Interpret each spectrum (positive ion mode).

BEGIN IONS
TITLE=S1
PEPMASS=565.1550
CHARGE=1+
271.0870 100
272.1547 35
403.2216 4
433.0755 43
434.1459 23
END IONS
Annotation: Tentative composition C26H29O14+. This scan alone may not settle the call. Eluted at 2766 s. Collision energy 35.

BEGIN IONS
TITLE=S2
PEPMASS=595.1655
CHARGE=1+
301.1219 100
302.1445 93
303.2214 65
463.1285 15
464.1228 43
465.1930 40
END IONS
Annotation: Tentative composition C27H31O15+. This scan alone may not settle the call. Some main peaks are unassigned, so the spectrum may be mixed. Eluted at 2766 s. Collision energy 35.

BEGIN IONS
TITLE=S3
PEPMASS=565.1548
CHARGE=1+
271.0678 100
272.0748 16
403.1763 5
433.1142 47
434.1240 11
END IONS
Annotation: Tentative composition C26H29O14+. This scan alone may not settle the call. Eluted at 2770 s. Collision energy 35.

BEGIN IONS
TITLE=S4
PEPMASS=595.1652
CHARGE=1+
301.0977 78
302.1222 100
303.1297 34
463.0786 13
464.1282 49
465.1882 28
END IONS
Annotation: Ion formula C27H31O15+; adduct and structure open. This scan alone may not settle the call. Eluted at 2770 s. Collision energy 35.

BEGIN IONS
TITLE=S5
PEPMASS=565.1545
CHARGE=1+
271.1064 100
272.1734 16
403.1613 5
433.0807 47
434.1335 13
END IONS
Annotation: Tentative composition C26H29O14+. This scan alone may not settle the call. Some main peaks are unassigned, so the spectrum may be mixed. Eluted at 2772 s. Collision energy 35.

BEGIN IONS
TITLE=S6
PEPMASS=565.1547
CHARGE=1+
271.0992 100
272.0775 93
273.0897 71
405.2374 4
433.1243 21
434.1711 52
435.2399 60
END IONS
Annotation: Tentative composition C26H29O14+. This scan alone may not settle the call. Some main peaks are unassigned, so the spectrum may be mixed. Eluted at 2777 s. Collision energy 35.

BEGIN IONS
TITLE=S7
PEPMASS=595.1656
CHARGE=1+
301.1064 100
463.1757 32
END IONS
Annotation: Tentative composition C27H31O15+. This scan alone may not settle the call. Eluted at 2783 s. Collision energy 35.
Fragment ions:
- 301.1064 = C17H17O5+

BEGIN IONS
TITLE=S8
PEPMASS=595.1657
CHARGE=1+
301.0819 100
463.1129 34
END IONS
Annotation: Tentative composition C27H31O15+. This scan alone may not settle the call. Some main peaks are unassigned, so the spectrum may be mixed. Eluted at 2785 s. Collision energy 35.

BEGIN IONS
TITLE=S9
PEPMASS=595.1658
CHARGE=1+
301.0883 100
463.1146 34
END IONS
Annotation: Ion formula C27H31O15+; adduct and structure open. This scan alone may not settle the call. Eluted at 2789 s. Collision energy 35.

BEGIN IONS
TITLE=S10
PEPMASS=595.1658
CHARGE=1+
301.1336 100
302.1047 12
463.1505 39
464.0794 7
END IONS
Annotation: Tentative composition C27H31O15+. This scan alone may not settle the call. Some main peaks are unassigned, so the spectrum may be mixed. Eluted at 2789 s. Collision energy 35.

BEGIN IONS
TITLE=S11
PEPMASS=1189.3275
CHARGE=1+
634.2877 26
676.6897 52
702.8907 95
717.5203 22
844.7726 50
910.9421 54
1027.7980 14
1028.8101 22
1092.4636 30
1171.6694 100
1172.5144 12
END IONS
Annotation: Tentative composition C54H61O30+. This scan alone may not settle the call. Some main peaks are unassigned, so the spectrum may be mixed. Eluted at 2789 s. Collision energy 35.

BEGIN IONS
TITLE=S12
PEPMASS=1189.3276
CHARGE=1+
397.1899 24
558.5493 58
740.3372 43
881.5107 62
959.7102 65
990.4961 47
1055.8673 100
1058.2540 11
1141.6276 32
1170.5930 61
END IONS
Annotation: Tentative composition C54H61O30+. This scan alone may not settle the call. Some main peaks are unassigned, so the spectrum may be mixed. Eluted at 2792 s. Collision energy 35.

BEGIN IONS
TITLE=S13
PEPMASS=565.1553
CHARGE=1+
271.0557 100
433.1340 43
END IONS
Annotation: Tentative composition C26H29O14+. This scan alone may not settle the call. Eluted at 2792 s. Collision energy 35.

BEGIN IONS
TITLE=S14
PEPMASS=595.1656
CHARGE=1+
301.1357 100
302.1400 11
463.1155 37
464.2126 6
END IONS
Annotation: Tentative composition C27H31O15+. This scan alone may not settle the call. Some main peaks are unassigned, so the spectrum may be mixed. Eluted at 2794 s. Collision energy 35.

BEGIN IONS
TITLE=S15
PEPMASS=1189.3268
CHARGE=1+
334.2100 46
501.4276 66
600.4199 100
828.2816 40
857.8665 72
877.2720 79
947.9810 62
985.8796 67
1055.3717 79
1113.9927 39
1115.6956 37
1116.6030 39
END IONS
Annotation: Tentative composition C54H61O30+. This scan alone may not settle the call. Some main peaks are unassigned, so the spectrum may be mixed. Eluted at 2795 s. Collision energy 35.

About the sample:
Listed for the study as a whole: Petroselinum crispum, blank sample
Mass spectrometer: LTQ-FT (Thermo Fisher Scientific)
Run details: treatment: cultivation shelf grown; tissue: root; cultivar: Paramount; organism: Petroselinum crispum
Study: LC-MS analysis of parsley
